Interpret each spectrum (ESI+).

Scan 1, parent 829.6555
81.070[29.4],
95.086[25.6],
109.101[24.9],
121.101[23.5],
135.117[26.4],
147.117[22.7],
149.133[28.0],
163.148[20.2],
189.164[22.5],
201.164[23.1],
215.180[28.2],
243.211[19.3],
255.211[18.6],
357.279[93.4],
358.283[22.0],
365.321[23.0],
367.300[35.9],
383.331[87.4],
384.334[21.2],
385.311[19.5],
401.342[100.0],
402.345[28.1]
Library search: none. No confident formula. By mass alone: 163.148 C12H19+, 149.133 C11H17+, 147.117 C11H15+, 135.117 C10H15+, 121.101 C9H13+, 109.101 C8H13+, 95.086 C7H11+, 81.070 C6H9+. tR 4.9 min.

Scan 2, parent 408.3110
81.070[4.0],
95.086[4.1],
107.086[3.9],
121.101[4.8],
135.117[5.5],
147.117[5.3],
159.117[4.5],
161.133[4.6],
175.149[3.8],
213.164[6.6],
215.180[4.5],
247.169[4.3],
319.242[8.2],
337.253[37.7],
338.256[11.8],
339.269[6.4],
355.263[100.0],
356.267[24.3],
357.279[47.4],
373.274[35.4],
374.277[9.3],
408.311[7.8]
[M+NH4]+ of C24H38O4; a weak lead is 7alpha-hydroxy-3-oxo-5beta-cholan-24-oate, CC(CCC(=O)O)C1CCC2C3C(O)CC4CC(=O)CCC4(C)C3CCC12C or something close to it. Class: Steroids and steroid derivatives. (p = 0.69). tR 5.0 min.
Possible structures for C24H38O4 [M+NH4]+ (probability): 7alpha-hydroxy-3-oxo-5beta-cholan-24-oate, CC(CCC(=O)O)C1CCC2C3C(O)CC4CC(=O)CCC4(C)C3CCC12C: 42%; 12alpha-hydroxy-3-oxo-5beta-cholan-24-oate, CC(CCC(=O)O)C1CCC2C3CCC4CC(=O)CCC4(C)C3CC(O)C12C: 24%; 3beta-Hydroxy-11-oxo-5beta-cholan-24-oic Acid, CC(CCC(=O)O)C1CCC2C3CCC4CC(O)CCC4(C)C3C(=O)CC12C: 6%; CC(CCC(=O)O)C1CCC2C3CC(=O)C4CC(O)CCC4(C)C3CCC12C: 5%; none of these: 23%
Fragment ions: 81.070: C6H9+; 95.086: C7H11+; 121.101: C9H13+; 135.117: C10H15+; 147.117: C11H15+; 159.117: C12H15+; 161.133: C12H17+; 213.164: C16H21+ (loss of C8H21NO4); 215.180: C16H23+ (loss of C8H19NO4); 247.169: C16H23O2+ (loss of C8H19NO2); 319.242: C24H31+ (loss of H11NO4); 337.253: C24H33O+ (loss of H9NO3); 355.263: C24H35O2+ (loss of 2 H2O + NH3); 373.274: C24H37O3+ (loss of H2O + NH3); 408.311: C24H42NO4+ precursor

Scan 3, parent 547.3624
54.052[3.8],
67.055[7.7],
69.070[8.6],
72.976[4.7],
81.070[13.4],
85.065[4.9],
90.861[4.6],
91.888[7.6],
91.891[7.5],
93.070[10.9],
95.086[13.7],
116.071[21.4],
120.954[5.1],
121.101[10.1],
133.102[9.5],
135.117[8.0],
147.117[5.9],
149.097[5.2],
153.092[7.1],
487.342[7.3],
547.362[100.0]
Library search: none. No confident formula. Precursor loses C2H4O2 to 487.342. By mass alone: 153.092 C9H13O2+, 149.097 C10H13O+, 147.117 C11H15+, 135.117 C10H15+, 133.102 C10H13+, 121.101 C9H13+, 116.071 C5H10NO2+, 95.086 C7H11+, 93.070 C7H9+, 85.065 C5H9O+, 81.070 C6H9+, 69.070 C5H9+, 67.055 C5H7+. tR 5.0 min.

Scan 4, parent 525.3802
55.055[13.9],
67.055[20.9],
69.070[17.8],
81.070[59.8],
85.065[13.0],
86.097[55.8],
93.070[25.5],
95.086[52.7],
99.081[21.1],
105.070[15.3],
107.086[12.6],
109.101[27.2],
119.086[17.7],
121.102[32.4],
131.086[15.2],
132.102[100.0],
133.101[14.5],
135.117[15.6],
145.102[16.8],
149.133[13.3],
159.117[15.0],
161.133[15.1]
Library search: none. Ranked ion formulas (unconfirmed): C31H49N4O3+ 0.72. Top candidate: [M+H]+ of C31H48N4O3. Under C31H49N4O3+: peaks explained: 161.133 C12H17+, 159.117 C12H15+, 149.133 C11H17+, 145.102 C11H13+, 135.117 C10H15+, 133.101 C10H13+, 132.102 C6H14NO2+, 131.086 C10H11+, 121.102 C9H13+, 119.086 C9H11+, 109.101 C8H13+, 107.086 C8H11+, 105.070 C8H9+, 99.081 C6H11O+, 95.086 C7H11+, 93.070 C7H9+, 86.097 C5H12N+, 85.065 C5H9O+, 81.070 C6H9+, 69.070 C5H9+, 67.055 C5H7+, 55.055 C4H7+. tR 5.0 min.

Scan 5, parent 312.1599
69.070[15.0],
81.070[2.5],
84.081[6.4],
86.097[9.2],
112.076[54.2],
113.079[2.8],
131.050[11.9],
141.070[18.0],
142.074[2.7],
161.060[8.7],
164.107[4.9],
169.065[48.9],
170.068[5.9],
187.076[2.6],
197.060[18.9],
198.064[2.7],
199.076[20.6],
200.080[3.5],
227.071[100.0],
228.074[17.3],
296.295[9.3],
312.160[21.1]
[M+H]+ of C19H21NO3, probably Piperettine, O=C(C=CC=CC=Cc1ccc2c(c1)OCO2)N1CCCCC1. Class: Benzodioxoles. (p = 0.72). tR 5.0 min.
Possible structures for C19H21NO3 [M+H]+ (probability): Piperettine, O=C(C=CC=CC=Cc1ccc2c(c1)OCO2)N1CCCCC1: 72%; none of these: 28%
Fragment ions: 69.070: C5H9+; 84.081: C5H10N+ tetrahydropyridinium (piperidine type); 86.097: C5H12N+ from *N1CCCCC1; 112.076: C6H10NO+ from *C(=O)N1CCCCC1; 131.050: C9H7O+ (loss of C10H15NO2); 141.070: C11H9+ (loss of C8H13NO3); 161.060: C10H9O2+ (loss of C9H13NO); 164.107: C10H14NO+ from *C=CC=CC(=O)N1CCCCC1; 169.065: C12H9O+ (loss of C7H13NO2); 197.060: C13H9O2+ (loss of C6H13NO); 199.076: C13H11O2+ from *C=CC=CC=Cc1ccc2c(c1)OCO2; 227.071: C14H11O3+ from *C(=O)C=CC=CC=Cc1ccc2c(c1)OCO2; 312.160: C19H22NO3+ precursor

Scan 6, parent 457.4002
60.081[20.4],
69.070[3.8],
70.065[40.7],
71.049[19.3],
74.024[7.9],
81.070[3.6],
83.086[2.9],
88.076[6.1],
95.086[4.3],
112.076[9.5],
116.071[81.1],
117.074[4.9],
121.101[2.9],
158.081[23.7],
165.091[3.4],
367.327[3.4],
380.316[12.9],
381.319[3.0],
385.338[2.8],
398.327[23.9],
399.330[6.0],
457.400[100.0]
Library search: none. Ranked ion formulas (unconfirmed): C26H53N2O4+ 0.60. Top candidate: [M+H]+ of C26H52N2O4. Under C26H53N2O4+: main product ions: 398.327 C23H44NO4+, 380.316 C23H42NO3+, 165.091 C10H13O2+, 158.081 C7H12NO3+, 116.071 C5H10NO2+, 112.076 C6H10NO+, 95.086 C7H11+, 88.076 C4H10NO+, 81.070 C6H9+, 74.024 C2H4NO2+, 71.049 C4H7O+, 70.065 C4H8N+, 69.070 C5H9+, 60.081 C3H10N+. Precursor loses C3H9N to 398.327. tR 5.0 min.

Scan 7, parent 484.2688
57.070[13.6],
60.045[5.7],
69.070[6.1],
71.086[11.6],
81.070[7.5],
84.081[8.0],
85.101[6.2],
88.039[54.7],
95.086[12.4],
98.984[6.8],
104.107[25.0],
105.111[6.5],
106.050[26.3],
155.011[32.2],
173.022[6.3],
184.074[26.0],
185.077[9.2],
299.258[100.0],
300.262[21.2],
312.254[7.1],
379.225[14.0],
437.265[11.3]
Tentatively the lipid LPS 15:0 (C21H42NO9P, [M+H]+). (p = 0.58). tR 5.0 min.
Fragment ions: 57.070: C4H9+; 60.045: C2H6NO+; 69.070: C5H9+; 71.086: C5H11+; 81.070: C6H9+; 84.081: C5H10N+; 85.101: C6H13+; 88.039: C3H6NO2+; 95.086: C7H11+; 98.984: H4O4P+; 104.107: C5H14NO+; 106.050: C3H8NO3+; 155.011: C3H8O5P+; 173.022: C3H10O6P+; 184.074: C5H15NO4P+; 299.258: C18H35O3+ (loss of C3H8NO6P); 312.254: C18H34NO3+ (loss of C3H9O6P); 379.225: C18H36O6P+ (loss of C3H7NO3)

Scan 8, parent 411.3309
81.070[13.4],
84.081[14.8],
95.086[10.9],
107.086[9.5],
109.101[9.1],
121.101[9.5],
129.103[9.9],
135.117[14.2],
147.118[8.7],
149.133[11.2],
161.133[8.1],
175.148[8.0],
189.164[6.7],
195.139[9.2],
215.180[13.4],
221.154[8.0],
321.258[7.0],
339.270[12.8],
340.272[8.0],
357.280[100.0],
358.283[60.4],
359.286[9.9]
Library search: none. No confident formula. By mass alone: 161.133 C12H17+, 149.133 C11H17+, 147.118 C11H15+, 135.117 C10H15+, 129.103 C6H13N2O+, 121.101 C9H13+, 109.101 C8H13+, 107.086 C8H11+, 95.086 C7H11+, 84.081 C5H10N+, 81.070 C6H9+. tR 5.0 min.

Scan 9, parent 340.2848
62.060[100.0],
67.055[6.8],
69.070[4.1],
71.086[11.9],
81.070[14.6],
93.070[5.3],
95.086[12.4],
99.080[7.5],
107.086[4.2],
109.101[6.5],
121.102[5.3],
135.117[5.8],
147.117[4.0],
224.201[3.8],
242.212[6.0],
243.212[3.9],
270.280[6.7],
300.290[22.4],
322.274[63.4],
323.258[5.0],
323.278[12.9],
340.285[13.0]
Ion C20H38NO3+, likely [M+H]+ of C20H37NO3; structure open. (p = 0.91). tR 5.1 min.
Fragment ions: 62.060: C2H8NO+; 67.055: C5H7+; 69.070: C5H9+; 71.086: C5H11+; 81.070: C6H9+; 93.070: C7H9+; 95.086: C7H11+; 99.080: C6H11O+; 107.086: C8H11+; 109.101: C8H13+; 121.102: C9H13+; 135.117: C10H15+; 242.212: C14H28NO2+ (loss of C6H10O); 270.280: C17H36NO+ (loss of C3H2O2); 322.274: C20H36NO2+ (loss of H2O); 323.258: C20H35O3+ (loss of NH3); 340.285: C20H38NO3+ precursor

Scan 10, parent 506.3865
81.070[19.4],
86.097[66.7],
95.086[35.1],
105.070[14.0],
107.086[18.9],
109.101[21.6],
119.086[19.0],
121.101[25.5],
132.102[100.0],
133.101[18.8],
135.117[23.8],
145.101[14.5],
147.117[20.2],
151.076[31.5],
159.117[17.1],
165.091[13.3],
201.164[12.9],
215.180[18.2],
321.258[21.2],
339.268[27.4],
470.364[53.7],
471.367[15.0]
[M+H]+ of C30H51NO5; a weak lead is Ile-CDCA, CCC(C)C(NC(=O)CCC(C)C1CCC2C3C(O)CC4CC(O)CCC4(C)C3CCC12C)C(=O)O or something close to it. Class: Steroids and steroid derivatives. (p = 0.66). tR 5.1 min.
Fragment ions: 81.070: C6H9+; 86.097: C5H12N+; 95.086: C7H11+; 105.070: C8H9+; 107.086: C8H11+; 109.101: C8H13+; 119.086: C9H11+; 121.101: C9H13+; 132.102: C6H14NO2+; 133.101: C10H13+; 135.117: C10H15+; 145.101: C11H13+; 147.117: C11H15+; 151.076: C9H11O2+; 159.117: C12H15+; 165.091: C10H13O2+; 201.164: C15H21+; 215.180: C16H23+; 470.364: C30H48NO3+ (loss of 2 H2O)

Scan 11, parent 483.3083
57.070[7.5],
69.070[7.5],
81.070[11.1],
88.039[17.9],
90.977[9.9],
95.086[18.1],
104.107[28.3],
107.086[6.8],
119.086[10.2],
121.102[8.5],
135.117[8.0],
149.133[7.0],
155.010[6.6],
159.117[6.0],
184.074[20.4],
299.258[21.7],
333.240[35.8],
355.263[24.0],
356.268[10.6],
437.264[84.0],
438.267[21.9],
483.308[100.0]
Best ion formula, uncertain: C28H44NaO5+. This scan alone may not settle the call. tR 5.1 min.

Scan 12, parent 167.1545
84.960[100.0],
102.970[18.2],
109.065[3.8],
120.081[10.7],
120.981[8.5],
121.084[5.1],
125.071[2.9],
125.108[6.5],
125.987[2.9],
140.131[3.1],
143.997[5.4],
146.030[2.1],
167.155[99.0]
Best ion formula, uncertain: C10H19N2+. The call may need more than this one scan. Much of the strong signal is not assigned to this ion. tR 5.1 min.

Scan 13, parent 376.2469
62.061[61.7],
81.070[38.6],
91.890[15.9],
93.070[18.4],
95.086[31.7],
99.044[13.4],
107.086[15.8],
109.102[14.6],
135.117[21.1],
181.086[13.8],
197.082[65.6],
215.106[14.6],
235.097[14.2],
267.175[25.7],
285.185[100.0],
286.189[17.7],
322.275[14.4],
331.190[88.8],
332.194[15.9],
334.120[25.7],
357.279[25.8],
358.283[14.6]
Best ion formula, uncertain: C22H34NO4+. This scan alone may not settle the call. (p = 0.69). tR 5.1 min.
Fragment ions: 81.070: C6H9+; 93.070: C7H9+; 95.086: C7H11+; 99.044: C5H7O2+; 107.086: C8H11+; 109.102: C8H13+; 135.117: C10H15+; 181.086: C10H13O3+ (loss of C12H21NO); 197.082: C10H13O4+ (loss of C12H21N); 215.106: C14H15O2+ (loss of C8H19NO2); 235.097: C13H15O4+ (loss of C9H19N); 267.175: C19H23O+ (loss of C3H11NO3); 285.185: C19H25O2+ (loss of C3H9NO2); 331.190: C20H27O4+ (loss of C2H7N)

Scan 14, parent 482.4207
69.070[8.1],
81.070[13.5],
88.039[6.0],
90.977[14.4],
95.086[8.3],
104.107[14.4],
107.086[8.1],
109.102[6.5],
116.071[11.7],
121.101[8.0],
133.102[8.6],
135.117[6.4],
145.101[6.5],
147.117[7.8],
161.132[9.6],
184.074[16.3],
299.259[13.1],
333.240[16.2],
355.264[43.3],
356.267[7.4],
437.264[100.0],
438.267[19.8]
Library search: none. No confident formula. By mass alone: 161.132 C12H17+, 147.117 C11H15+, 145.101 C11H13+, 135.117 C10H15+, 133.102 C10H13+, 121.101 C9H13+, 116.071 C5H10NO2+, 109.102 C8H13+, 107.086 C8H11+, 104.107 C5H14NO+, 95.086 C7H11+, 88.039 C3H6NO2+, 81.070 C6H9+, 69.070 C5H9+. tR 5.1 min.

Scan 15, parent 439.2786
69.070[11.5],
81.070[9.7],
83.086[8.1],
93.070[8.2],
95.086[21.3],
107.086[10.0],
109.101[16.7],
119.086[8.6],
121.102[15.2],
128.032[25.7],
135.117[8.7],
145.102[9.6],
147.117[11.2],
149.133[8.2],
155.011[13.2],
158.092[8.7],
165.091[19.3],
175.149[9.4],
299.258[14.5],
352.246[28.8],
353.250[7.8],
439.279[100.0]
Best ion formula, uncertain: C21H40N2NaO6+. This scan alone may not settle the call. (p = 0.79). tR 5.1 min.
Fragment ions: 69.070: C5H9+; 81.070: C6H9+; 83.086: C6H11+; 93.070: C7H9+; 95.086: C7H11+; 107.086: C8H11+; 109.101: C8H13+; 119.086: C9H11+; 121.102: C9H13+; 128.032: C3H7NNaO3+; 135.117: C10H15+; 145.102: C11H13+; 147.117: C11H15+; 149.133: C11H17+; 165.091: C10H13O2+; 175.149: C13H19+; 299.258: C18H35O3+ (loss of C3H5N2NaO3); 352.246: C18H35NNaO4+ (loss of C3H5NO2); 439.279: C21H40N2NaO6+ precursor

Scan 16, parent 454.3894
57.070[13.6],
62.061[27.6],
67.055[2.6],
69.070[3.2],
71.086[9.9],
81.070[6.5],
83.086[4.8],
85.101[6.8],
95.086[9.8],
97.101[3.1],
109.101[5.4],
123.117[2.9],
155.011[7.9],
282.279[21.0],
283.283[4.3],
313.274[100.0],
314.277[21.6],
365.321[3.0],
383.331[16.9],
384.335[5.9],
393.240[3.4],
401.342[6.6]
Ion formula C27H52NO4+; adduct and structure open. Class: Steroids and steroid derivatives. This scan alone may not settle the call. (p = 0.93). tR 5.2 min.
Fragment ions: 57.070: C4H9+; 71.086: C5H11+; 81.070: C6H9+; 83.086: C6H11+; 85.101: C6H13+; 95.086: C7H11+; 109.101: C8H13+; 282.279: C18H36NO+ (loss of C9H16O3); 313.274: C19H37O3+ (loss of C8H15NO); 383.331: C27H43O+ (loss of H9NO3); 401.342: C27H45O2+ (loss of 2 H2O + NH3)

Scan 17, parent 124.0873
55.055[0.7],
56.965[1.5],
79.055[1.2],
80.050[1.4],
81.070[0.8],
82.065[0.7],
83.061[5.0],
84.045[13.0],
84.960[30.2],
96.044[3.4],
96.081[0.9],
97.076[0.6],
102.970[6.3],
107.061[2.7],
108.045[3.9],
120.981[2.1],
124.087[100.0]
Best ion formula, uncertain: C6H10N3+. The call may need more than this one scan. tR 5.2 min.

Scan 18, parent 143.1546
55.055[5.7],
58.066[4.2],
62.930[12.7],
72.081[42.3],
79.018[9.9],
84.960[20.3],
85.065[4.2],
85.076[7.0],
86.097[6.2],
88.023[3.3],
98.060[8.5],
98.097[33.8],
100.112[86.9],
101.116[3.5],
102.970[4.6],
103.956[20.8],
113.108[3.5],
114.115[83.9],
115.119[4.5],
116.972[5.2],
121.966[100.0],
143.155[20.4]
Ion C8H19N2+, likely [M+H]+ of C8H18N2; structure open. (p = 0.79). tR 5.2 min.
Fragment ions: 55.055: C4H7+ (loss of C4H12N2); 58.066: C3H8N+ (loss of C5H11N); 72.081: C4H10N+ (loss of C4H9N); 85.076: C4H9N2+ (loss of C4H10); 86.097: C5H12N+ (loss of C3H7N); 98.097: C6H12N+ (loss of C2H7N); 100.112: C6H14N+ (loss of C2H5N); 143.155: C8H19N2+ precursor

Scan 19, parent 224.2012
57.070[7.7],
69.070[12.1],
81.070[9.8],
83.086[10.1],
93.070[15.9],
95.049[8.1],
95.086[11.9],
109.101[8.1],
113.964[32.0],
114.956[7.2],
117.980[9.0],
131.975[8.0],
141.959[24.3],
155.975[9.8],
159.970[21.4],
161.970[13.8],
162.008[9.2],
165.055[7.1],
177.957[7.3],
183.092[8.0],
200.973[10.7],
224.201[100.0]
Ion formula C14H26NO+; adduct and structure open. tR 5.2 min.

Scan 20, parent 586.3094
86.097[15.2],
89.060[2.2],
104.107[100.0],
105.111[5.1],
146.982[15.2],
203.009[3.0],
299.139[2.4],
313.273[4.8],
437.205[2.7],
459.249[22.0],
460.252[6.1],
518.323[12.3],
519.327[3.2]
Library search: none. No confident formula. By mass alone: 104.107 C5H14NO+, 86.097 C5H12N+. Often a marker: 104.107 (choline), 86.097 (leucine or isoleucine immonium); isomers are possible. tR 5.3 min.

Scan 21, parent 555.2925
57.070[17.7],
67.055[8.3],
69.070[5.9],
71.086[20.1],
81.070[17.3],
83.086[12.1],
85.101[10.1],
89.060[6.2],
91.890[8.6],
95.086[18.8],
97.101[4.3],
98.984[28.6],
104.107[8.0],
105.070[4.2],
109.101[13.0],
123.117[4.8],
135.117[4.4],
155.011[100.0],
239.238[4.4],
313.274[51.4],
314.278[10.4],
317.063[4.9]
Likely the lipid LPI 16:0 (C25H49O12P, [M+H-H2O]+). (p = 0.80). tR 5.3 min.
Fragment ions: 57.070: C4H9+; 67.055: C5H7+; 69.070: C5H9+; 71.086: C5H11+; 81.070: C6H9+; 83.086: C6H11+; 85.101: C6H13+; 89.060: C4H9O2+; 95.086: C7H11+; 97.101: C7H13+; 98.984: H4O4P+; 105.070: C8H9+; 109.101: C8H13+; 123.117: C9H15+; 135.117: C10H15+; 155.011: C3H8O5P+; 239.238: C16H31O+; 313.274: C19H37O3+; 317.063: C9H18O10P+

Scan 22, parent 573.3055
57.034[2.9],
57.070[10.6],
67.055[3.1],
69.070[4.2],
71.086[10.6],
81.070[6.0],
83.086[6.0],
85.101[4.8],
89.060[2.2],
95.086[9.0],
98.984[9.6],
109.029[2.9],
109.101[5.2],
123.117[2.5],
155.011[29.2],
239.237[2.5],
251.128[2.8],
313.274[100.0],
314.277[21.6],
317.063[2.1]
Likely the lipid LPI 16:0 (C25H49O12P, [M+H]+). (p = 0.77). tR 5.3 min.
Fragment ions: 57.070: C4H9+; 69.070: C5H9+; 71.086: C5H11+; 81.070: C6H9+; 83.086: C6H11+; 85.101: C6H13+; 95.086: C7H11+; 98.984: H4O4P+; 109.101: C8H13+; 155.011: C3H8O5P+; 313.274: C19H37O3+

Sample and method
Species: Homo sapiens
MS platform: Q Exactive
Preparation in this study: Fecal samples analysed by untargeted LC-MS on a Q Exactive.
Clinical group: inflammatory bowel disease
Material: feces
Project: IBD Stool Samples Metabolomics
MassIVE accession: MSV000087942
